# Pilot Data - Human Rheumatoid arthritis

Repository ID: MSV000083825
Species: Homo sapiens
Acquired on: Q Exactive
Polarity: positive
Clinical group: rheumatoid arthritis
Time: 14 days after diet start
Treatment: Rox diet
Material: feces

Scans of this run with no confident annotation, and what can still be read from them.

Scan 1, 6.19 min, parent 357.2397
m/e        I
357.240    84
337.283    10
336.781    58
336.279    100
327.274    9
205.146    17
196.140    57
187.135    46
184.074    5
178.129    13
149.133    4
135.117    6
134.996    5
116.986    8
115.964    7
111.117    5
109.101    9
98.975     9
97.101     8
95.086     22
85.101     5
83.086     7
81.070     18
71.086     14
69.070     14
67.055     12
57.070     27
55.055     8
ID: Small ions: 135.117 C10H15+, 109.101 C8H13+, 97.101 C7H13+, 95.086 C7H11+, 85.101 C6H13+, 83.086 C6H11+, 81.070 C6H9+, 71.086 C5H11+, 69.070 C5H9+, 67.055 C5H7+, 57.070 C4H9+, 55.055 C4H7+.

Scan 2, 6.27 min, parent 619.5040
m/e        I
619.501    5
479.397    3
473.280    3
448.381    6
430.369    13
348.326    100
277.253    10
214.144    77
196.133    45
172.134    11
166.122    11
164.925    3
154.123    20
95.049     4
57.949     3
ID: Tentative formulas, best first: C37H67N2O5+ 0.83. Under C37H67N2O5+: main product ions: 430.369 C28H48NO2+, 348.326 C23H42NO+, 277.253 C19H33O+, 214.144 C11H20NO3+, 196.133 C11H18NO2+, 172.134 C9H18NO2+, 166.122 C10H16NO+, 154.123 C9H16NO+, 95.049 C6H7O+.

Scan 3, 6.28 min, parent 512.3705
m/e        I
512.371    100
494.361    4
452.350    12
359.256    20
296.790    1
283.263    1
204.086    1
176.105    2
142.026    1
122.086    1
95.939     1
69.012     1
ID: Losses from the precursor: H2O to 494.361, C2H4O2 to 452.350. Tentative formulas, best first: C30H51NNaO4+ 0.21.

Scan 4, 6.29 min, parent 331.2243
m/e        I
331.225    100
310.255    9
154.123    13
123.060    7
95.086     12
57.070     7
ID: Tentative composition C19H32NaO3+. Another ion of the same compound would help confirm this.

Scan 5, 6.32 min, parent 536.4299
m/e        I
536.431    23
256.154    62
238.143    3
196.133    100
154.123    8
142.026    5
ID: Tentative formulas, best first: C32H58NO5+ 0.89. Under C32H58NO5+: fragment formulas: 256.154 C13H22NO4+, 196.133 C11H18NO2+, 154.123 C9H16NO+.

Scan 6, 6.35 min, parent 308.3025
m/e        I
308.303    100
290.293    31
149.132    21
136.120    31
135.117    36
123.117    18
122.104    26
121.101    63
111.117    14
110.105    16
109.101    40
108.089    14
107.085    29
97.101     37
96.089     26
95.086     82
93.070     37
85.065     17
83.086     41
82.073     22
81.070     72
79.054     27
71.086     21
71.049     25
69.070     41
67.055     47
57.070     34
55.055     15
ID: Tentative composition C21H39O+. The selected precursor is its M+1 isotope peak. Estimated probability 0.87.

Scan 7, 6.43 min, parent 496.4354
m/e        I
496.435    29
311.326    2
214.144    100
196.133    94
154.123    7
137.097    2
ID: Tentative formulas, best first: C30H58NO4+ 0.89. Top candidate: [M+H]+ of C30H57NO4. Under C30H58NO4+: fragments: 214.144 C11H20NO3+, 196.133 C11H18NO2+, 154.123 C9H16NO+.

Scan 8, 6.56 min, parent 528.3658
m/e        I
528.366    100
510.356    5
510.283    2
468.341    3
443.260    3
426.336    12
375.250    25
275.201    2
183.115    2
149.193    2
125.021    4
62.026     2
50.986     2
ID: Tentative composition C30H51NNaO5+. Another ion of the same compound would help confirm this. Estimated probability 0.81.
Annotated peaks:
m/z 528.366 C30H51NNaO5+ (precursor)
m/z 510.356 C30H49NNaO4+ (H2O lost)
m/z 375.250 C21H36NaO4+ (C9H15NO lost)
m/z 275.201 C18H27O2+
m/z 125.021 C4H6NaO3+

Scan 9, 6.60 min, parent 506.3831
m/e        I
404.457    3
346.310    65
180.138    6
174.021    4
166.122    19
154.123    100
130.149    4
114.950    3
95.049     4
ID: Tentative composition C30H52NO5+. Estimated probability 0.83.
Annotated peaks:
m/z 346.310 C23H40NO+ (C7H12O4 lost)
m/z 180.138 C11H18NO+
m/z 166.122 C10H16NO+
m/z 154.123 C9H16NO+

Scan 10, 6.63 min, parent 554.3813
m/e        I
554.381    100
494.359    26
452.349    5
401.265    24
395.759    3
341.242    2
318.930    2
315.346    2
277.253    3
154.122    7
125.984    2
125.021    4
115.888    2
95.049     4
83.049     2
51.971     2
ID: Tentative composition C32H53NNaO5+. Estimated probability 0.64.
Annotated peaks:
m/z 554.381 C32H53NNaO5+ (precursor)
m/z 494.359 C30H49NNaO3+ (C2H4O2 lost)
m/z 452.349 C28H47NNaO2+ (C4H6O3 lost)
m/z 401.265 C23H38NaO4+ (C9H15NO lost)
m/z 277.253 C19H33O+
m/z 154.122 C9H16NO+
m/z 125.021 C4H6NaO3+
m/z 95.049 C6H7O+
m/z 83.049 C5H7O+

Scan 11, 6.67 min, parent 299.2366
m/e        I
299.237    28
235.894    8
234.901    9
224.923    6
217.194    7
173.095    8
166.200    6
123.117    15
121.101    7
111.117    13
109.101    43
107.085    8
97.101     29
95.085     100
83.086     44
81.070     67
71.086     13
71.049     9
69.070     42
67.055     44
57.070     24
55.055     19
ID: Tentative composition C21H31O+. Estimated probability 0.70.
Annotated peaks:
m/z 299.237 C21H31O+ (precursor)
m/z 217.194 C16H25+ (C5H6O lost)
m/z 173.095 C12H13O+ (C9H18 lost)
m/z 123.117 C9H15+ (C12H16O lost)
m/z 121.101 C9H13+ (C12H18O lost)
m/z 111.117 C8H15+ (C13H16O lost)
m/z 109.101 C8H13+ (C13H18O lost)
m/z 107.085 C8H11+ (C13H20O lost)
m/z 97.101 C7H13+
m/z 95.085 C7H11+
m/z 83.086 C6H11+
m/z 81.070 C6H9+
m/z 71.086 C5H11+
m/z 71.049 C4H7O+
m/z 69.070 C5H9+
m/z 67.055 C5H7+
m/z 57.070 C4H9+
m/z 55.055 C4H7+

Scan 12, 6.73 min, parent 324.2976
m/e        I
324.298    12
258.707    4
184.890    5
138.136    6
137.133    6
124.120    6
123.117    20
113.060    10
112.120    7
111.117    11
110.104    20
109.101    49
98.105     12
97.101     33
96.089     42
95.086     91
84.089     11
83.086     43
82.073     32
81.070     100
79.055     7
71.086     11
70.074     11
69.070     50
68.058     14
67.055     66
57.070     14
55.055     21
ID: Tentative composition C21H39O2+. The selected precursor is its M+1 isotope peak. Estimated probability 0.60.

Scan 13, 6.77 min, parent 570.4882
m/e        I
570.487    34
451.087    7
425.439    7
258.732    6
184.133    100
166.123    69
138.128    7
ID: Tentative formulas, best first: C37H64NO3+ 0.78. Top candidate: [M+H]+ of C37H63NO3. Under C37H64NO3+: main product ions: 184.133 C10H18NO2+, 166.123 C10H16NO+, 138.128 C9H16N+.

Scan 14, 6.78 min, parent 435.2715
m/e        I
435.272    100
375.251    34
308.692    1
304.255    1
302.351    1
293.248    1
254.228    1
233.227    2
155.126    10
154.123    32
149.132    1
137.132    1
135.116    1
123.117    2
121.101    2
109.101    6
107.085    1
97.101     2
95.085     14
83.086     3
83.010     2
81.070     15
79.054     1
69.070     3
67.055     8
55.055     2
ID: Likely formula C23H40O6 ([M+Na]+, ion C23H40NaO6+). This scan alone may not settle the call. Estimated probability 0.90.
Annotated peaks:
m/z 435.272 C23H40NaO6+ (precursor)
m/z 375.251 C21H36NaO4+ (C2H4O2 lost)
m/z 293.248 C19H33O2+ (C4H7NaO4 lost)
m/z 233.227 C17H29+
m/z 137.132 C10H17+
m/z 135.116 C10H15+
m/z 123.117 C9H15+
m/z 121.101 C9H13+
m/z 109.101 C8H13+
m/z 97.101 C7H13+
m/z 95.085 C7H11+
m/z 83.086 C6H11+
m/z 83.010 C2H4NaO2+
m/z 81.070 C6H9+
m/z 69.070 C5H9+
m/z 67.055 C5H7+
m/z 55.055 C4H7+
Structure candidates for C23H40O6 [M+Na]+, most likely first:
2,4-diacetyloxyheptadec-16-enyl acetate, C=CCCCCCCCCCCCC(CC(COC(C)=O)OC(C)=O)OC(C)=O, p=0.22
something else, p=0.78

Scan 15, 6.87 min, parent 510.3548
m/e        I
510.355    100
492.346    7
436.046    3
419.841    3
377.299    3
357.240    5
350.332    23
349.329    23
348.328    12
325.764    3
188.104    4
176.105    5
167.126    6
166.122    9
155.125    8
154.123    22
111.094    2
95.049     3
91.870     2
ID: Losses from the precursor: H2O to 492.346. Small ions: 166.122 C10H16NO+, 154.123 C9H16NO+, 95.049 C6H7O+.

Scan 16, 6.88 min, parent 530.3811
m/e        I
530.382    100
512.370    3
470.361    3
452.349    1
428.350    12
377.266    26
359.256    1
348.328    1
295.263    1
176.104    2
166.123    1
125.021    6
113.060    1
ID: Tentative composition C30H53NNaO5+. Another ion of the same compound would help confirm this. Estimated probability 0.72.
Annotated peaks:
m/z 530.382 C30H53NNaO5+ (precursor)
m/z 512.370 C30H51NNaO4+ (H2O lost)
m/z 470.361 C28H49NNaO3+ (C2H4O2 lost)
m/z 428.350 C26H47NNaO2+ (C4H6O3 lost)
m/z 377.266 C21H38NaO4+ (C9H15NO lost)
m/z 295.263 C19H35O2+
m/z 176.104 C9H15NNaO+
m/z 125.021 C4H6NaO3+
m/z 113.060 C6H9O2+

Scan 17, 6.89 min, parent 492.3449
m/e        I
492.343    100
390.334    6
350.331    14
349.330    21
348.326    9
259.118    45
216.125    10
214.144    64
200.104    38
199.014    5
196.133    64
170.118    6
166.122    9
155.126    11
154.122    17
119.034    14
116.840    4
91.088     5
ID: Small ions: 170.118 C9H16NO2+, 166.122 C10H16NO+, 154.122 C9H16NO+, 119.034 C4H7O4+.

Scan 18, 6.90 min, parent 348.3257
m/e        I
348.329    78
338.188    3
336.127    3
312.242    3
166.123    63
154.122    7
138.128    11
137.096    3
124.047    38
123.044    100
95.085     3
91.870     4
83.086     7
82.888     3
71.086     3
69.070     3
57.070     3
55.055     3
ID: Small ions: 166.123 C10H16NO+, 154.122 C9H16NO+, 138.128 C9H16N+, 123.044 C7H7O2+, 83.086 C6H11+.

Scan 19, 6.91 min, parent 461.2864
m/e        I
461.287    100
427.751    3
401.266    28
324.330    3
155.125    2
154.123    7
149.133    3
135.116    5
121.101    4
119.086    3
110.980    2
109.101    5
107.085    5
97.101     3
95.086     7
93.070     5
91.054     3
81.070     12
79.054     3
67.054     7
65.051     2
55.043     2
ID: Tentative composition C25H42NaO6+. Estimated probability 0.55.
Annotated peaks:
m/z 461.287 C25H42NaO6+ (precursor)
m/z 401.266 C23H38NaO4+ (C2H4O2 lost)
m/z 149.133 C11H17+
m/z 135.116 C10H15+
m/z 121.101 C9H13+
m/z 119.086 C9H11+
m/z 109.101 C8H13+
m/z 107.085 C8H11+
m/z 97.101 C7H13+
m/z 95.086 C7H11+
m/z 93.070 C7H9+
m/z 91.054 C7H7+
m/z 81.070 C6H9+
m/z 79.054 C6H7+
m/z 67.054 C5H7+
